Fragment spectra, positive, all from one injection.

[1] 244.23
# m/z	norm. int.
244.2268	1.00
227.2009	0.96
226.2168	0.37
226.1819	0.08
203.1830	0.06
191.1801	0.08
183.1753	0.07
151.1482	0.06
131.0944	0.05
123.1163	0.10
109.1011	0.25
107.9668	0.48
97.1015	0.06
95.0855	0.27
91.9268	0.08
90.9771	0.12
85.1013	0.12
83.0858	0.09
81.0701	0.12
No annotation. Retention 590 s.

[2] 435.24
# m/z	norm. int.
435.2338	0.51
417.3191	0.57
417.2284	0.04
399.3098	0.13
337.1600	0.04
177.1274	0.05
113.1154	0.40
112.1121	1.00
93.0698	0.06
Small ions: 112.1121 C7H14N+, 93.0698 C7H9+. Retention 591 s.

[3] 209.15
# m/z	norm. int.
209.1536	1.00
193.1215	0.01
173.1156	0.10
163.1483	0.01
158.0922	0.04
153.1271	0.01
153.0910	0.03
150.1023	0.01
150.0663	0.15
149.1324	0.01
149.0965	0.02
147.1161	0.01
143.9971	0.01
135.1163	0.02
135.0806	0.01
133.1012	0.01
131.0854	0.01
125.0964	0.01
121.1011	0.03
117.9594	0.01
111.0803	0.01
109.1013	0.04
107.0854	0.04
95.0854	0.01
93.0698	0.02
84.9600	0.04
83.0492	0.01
Small ions: 135.1163 C10H15+. Retention 592 s.

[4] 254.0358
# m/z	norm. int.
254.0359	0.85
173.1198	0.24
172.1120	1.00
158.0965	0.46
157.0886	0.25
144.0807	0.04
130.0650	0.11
No annotation. Retention 595 s.

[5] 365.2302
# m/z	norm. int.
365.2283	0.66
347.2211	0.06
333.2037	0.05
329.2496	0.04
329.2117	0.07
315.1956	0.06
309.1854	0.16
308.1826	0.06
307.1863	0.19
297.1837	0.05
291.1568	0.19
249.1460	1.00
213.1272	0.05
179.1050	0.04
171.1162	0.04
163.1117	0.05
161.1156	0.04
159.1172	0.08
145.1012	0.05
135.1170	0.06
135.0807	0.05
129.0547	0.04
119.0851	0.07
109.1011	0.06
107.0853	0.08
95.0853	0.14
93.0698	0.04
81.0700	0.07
Small ions: 163.1117 C11H15O+, 159.1172 C12H15+, 145.1012 C11H13+, 135.1170 C10H15+, 135.0807 C9H11O+, 119.0851 C9H11+, 109.1011 C8H13+, 107.0853 C8H11+, 95.0853 C7H11+, 81.0700 C6H9+. Retention 597 s.

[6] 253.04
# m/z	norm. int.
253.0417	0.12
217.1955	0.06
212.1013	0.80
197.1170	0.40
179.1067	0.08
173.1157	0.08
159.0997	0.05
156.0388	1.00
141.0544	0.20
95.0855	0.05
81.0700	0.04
Not annotated. Retention 597 s.

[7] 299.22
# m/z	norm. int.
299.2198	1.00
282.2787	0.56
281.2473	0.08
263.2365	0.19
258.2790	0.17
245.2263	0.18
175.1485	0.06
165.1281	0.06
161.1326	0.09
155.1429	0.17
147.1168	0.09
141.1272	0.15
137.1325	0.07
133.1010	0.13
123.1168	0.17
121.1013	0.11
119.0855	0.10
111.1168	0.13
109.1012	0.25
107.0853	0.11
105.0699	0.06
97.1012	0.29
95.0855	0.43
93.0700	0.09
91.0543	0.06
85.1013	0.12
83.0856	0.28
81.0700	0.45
Small ions: 155.1429 C10H19O+, 141.1272 C9H17O+, 137.1325 C10H17+, 123.1168 C9H15+, 121.1013 C9H13+, 111.1168 C8H15+, 109.1012 C8H13+, 107.0853 C8H11+, 97.1012 C7H13+, 95.0855 C7H11+, 93.0700 C7H9+, 91.0543 C7H7+, 85.1013 C6H13+, 83.0856 C6H11+, 81.0700 C6H9+. Retention 601 s.

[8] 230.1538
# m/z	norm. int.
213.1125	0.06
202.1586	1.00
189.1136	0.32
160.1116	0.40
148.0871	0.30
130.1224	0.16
Small ions: 160.1116 C11H14N+. Retention 603 s.

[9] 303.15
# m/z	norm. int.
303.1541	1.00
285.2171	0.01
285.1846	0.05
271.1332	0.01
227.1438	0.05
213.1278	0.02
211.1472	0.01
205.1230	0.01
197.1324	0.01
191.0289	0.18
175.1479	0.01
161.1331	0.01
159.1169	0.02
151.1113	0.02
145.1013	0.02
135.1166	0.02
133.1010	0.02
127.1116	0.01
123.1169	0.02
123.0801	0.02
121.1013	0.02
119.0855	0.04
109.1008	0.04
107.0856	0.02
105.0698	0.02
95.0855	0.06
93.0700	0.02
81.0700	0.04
Small ions: 161.1331 C12H17+, 159.1169 C12H15+, 145.1013 C11H13+, 135.1166 C10H15+, 133.1010 C10H13+, 123.1169 C9H15+, 121.1013 C9H13+, 119.0855 C9H11+, 109.1008 C8H13+, 107.0856 C8H11+, 105.0698 C8H9+, 95.0855 C7H11+, 93.0700 C7H9+, 81.0700 C6H9+. Retention 605 s.

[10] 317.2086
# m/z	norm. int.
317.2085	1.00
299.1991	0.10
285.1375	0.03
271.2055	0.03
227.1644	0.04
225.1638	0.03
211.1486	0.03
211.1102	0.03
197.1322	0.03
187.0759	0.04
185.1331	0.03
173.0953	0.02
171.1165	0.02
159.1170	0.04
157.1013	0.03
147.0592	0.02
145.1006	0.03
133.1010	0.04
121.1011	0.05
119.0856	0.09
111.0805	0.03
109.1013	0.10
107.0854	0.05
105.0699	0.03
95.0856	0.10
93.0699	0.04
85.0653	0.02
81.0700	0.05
Small ions: 145.1006 C11H13+, 133.1010 C10H13+, 121.1011 C9H13+, 119.0856 C9H11+, 111.0805 C7H11O+, 109.1013 C8H13+, 107.0854 C8H11+, 105.0699 C8H9+, 95.0856 C7H11+, 93.0699 C7H9+, 85.0653 C5H9O+, 81.0700 C6H9+. Retention 607 s.

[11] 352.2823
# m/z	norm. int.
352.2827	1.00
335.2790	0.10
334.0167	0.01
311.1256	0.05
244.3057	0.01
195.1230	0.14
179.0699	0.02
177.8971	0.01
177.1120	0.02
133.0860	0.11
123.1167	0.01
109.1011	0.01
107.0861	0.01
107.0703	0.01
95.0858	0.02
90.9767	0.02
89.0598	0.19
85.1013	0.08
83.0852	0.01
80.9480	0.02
Small ions: 133.0860 C6H13O3+, 123.1167 C9H15+, 109.1011 C8H13+, 107.0861 C8H11+, 107.0703 C4H11O3+, 95.0858 C7H11+, 89.0598 C4H9O2+, 85.1013 C6H13+, 83.0852 C6H11+. Retention 608 s.

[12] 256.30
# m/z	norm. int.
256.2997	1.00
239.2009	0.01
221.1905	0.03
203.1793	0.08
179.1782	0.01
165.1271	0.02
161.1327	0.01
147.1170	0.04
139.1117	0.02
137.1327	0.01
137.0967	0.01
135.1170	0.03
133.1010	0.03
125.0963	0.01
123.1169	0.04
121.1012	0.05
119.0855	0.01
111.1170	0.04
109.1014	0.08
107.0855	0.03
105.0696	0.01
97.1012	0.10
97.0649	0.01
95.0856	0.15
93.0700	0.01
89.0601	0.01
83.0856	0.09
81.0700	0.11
Unassigned. Retention 609 s.

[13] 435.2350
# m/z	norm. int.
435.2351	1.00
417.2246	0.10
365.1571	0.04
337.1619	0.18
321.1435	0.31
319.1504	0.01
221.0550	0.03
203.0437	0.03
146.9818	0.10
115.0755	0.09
Small ions: 115.0755 C6H11O2+. Retention 611 s.

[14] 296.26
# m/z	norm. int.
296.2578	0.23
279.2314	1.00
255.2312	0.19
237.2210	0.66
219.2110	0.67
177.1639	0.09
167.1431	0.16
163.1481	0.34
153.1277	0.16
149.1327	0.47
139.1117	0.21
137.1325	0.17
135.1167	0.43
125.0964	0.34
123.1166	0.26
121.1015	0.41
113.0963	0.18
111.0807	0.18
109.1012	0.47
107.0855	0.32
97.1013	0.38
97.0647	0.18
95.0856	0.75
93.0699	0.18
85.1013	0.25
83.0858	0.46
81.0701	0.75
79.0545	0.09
Small ions: 167.1431 C11H19O+, 163.1481 C12H19+, 153.1277 C10H17O+, 149.1327 C11H17+, 139.1117 C9H15O+, 137.1325 C10H17+, 135.1167 C10H15+, 125.0964 C8H13O+, 123.1166 C9H15+, 121.1015 C9H13+, 113.0963 C7H13O+, 111.0807 C7H11O+, 109.1012 C8H13+, 107.0855 C8H11+, 97.1013 C7H13+, 97.0647 C6H9O+, 95.0856 C7H11+, 93.0699 C7H9+, 85.1013 C6H13+, 83.0858 C6H11+, 81.0701 C6H9+, 79.0545 C6H7+. Retention 613 s.

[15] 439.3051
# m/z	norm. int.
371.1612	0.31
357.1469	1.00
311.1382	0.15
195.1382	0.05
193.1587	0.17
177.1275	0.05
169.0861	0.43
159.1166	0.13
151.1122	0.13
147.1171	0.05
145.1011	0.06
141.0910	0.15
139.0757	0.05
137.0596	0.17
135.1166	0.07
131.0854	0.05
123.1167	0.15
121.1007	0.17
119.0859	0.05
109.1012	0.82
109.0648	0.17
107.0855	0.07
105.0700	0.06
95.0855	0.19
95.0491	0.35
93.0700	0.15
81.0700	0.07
Small ions: 159.1166 C12H15+, 151.1122 C10H15O+, 147.1171 C11H15+, 145.1011 C11H13+, 141.0910 C8H13O2+, 139.0757 C8H11O2+, 135.1166 C10H15+, 131.0854 C10H11+, 123.1167 C9H15+, 121.1007 C9H13+, 119.0859 C9H11+, 109.1012 C8H13+, 109.0648 C7H9O+, 107.0855 C8H11+, 105.0700 C8H9+, 95.0855 C7H11+, 95.0491 C6H7O+, 93.0700 C7H9+, 81.0700 C6H9+. Retention 616 s.

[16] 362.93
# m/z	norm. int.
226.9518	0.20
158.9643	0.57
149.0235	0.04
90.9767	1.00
Likely salt cluster ion: C2H9O10SNa6+. Estimated probability 0.97. Retention 617 s.

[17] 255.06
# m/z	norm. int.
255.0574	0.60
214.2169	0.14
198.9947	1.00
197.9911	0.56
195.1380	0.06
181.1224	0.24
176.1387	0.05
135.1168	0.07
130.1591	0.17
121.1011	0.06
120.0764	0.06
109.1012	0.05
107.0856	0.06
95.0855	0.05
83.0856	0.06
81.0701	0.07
Unknown. Retention 618 s.

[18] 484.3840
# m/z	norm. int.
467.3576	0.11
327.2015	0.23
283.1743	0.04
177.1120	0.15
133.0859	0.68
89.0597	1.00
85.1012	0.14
Small ions: 133.0859 C6H13O3+, 89.0597 C4H9O2+, 85.1012 C6H13+. Retention 619 s.

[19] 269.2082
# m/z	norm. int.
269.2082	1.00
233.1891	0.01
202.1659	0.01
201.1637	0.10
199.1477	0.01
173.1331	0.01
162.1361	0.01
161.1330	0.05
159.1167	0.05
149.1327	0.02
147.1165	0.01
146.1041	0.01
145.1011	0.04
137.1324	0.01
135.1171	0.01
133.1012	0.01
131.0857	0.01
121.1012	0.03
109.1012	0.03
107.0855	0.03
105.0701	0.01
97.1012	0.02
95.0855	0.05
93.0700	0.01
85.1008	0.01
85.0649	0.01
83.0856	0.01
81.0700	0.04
Small ions: 85.1008 C6H13+. Retention 622 s.

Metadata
Source given for the study: environmental samples
Mass spectrometer: Q Exactive
Setting: coral reef
Material: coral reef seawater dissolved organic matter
Extract: PPL solid phase extraction
Study: Coral Reef DOM - HRAMP
Tags: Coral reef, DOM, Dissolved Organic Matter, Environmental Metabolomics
